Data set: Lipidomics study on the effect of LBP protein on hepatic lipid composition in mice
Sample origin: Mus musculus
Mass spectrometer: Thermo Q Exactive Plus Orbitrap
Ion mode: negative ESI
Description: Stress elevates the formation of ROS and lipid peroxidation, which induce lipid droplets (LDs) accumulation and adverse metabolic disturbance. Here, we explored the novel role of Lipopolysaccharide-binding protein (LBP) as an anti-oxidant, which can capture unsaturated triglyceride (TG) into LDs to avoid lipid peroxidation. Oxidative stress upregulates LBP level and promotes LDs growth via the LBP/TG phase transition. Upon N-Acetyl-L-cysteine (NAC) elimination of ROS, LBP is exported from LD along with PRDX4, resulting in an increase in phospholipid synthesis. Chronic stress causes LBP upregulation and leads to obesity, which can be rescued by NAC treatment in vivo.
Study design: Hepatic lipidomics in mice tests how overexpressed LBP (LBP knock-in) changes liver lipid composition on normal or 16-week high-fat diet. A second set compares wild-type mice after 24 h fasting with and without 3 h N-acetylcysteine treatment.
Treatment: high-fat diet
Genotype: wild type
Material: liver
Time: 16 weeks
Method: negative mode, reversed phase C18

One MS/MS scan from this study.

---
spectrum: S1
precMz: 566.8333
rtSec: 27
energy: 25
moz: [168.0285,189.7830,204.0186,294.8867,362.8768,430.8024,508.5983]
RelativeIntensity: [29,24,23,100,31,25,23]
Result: Likely inorganic or metal-containing ion. Confidence 0.65.
